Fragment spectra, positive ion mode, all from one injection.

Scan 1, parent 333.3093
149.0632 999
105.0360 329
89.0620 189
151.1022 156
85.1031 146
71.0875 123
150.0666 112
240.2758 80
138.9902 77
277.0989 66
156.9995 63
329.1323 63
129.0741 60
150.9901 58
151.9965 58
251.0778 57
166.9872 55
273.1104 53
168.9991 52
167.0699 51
Low-mass fragments fit 89.0620 C4H9O2+, 85.1031 C6H13+, 71.0875 C5H11+. Possible markers: 89.0620 (polyethylene glycol unit). RT 7.3 min.

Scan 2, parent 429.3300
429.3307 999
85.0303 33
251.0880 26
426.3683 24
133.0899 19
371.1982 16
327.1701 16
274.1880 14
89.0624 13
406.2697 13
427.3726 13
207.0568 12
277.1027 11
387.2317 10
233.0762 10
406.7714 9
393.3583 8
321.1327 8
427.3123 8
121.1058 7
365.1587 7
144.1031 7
Precursor loses HCl to 393.3583. Low-mass fragments fit 85.0303 C4H5O2+. RT 7.4 min.

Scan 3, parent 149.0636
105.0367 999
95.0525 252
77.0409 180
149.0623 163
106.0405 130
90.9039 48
Candidate ion formulas, none certain: C6H13O2S+, score 0.34. RT 7.6 min.

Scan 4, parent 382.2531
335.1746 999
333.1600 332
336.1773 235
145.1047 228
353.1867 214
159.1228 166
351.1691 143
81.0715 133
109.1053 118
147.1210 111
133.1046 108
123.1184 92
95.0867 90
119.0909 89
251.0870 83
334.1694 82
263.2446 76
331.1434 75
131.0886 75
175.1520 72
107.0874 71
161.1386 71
Low-mass fragments fit 123.1184 C9H15+, 107.0874 C8H11+, 95.0867 C7H11+, 81.0715 C6H9+. RT 7.6 min.

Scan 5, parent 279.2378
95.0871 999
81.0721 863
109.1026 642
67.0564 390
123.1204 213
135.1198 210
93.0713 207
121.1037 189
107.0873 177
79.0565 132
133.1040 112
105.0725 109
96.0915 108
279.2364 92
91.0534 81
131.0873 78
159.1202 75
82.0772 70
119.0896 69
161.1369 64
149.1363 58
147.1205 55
Low-mass fragments fit 79.0565 C6H7+, 67.0564 C5H7+. RT 7.7 min.

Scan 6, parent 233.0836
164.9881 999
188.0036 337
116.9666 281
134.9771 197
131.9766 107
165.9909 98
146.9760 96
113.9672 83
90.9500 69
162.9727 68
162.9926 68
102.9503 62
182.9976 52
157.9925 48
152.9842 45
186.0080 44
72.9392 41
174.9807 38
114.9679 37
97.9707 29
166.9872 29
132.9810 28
Reads as metal adduct ion. RT 7.8 min.

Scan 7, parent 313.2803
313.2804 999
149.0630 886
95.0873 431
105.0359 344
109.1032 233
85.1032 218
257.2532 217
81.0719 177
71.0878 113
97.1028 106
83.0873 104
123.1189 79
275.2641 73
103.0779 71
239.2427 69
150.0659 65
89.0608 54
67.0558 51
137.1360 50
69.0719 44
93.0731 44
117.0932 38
Low-mass fragments fit 109.1032 C8H13+, 103.0779 C5H11O2+, 97.1028 C7H13+, 95.0873 C7H11+, 89.0608 C4H9O2+, 85.1032 C6H13+, 83.0873 C6H11+, 81.0719 C6H9+, 71.0878 C5H11+, 69.0719 C5H9+, 67.0558 C5H7+. RT 7.9 min.

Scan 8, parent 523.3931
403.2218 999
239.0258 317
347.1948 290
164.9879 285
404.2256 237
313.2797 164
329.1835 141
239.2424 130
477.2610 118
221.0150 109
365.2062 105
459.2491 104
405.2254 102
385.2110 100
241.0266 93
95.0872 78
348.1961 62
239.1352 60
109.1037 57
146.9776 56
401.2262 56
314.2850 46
Low-mass fragments fit 109.1037 C8H13+, 95.0872 C7H11+. RT 7.9 min.

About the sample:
Species: Homo sapiens
Instrument: maXis
Preparation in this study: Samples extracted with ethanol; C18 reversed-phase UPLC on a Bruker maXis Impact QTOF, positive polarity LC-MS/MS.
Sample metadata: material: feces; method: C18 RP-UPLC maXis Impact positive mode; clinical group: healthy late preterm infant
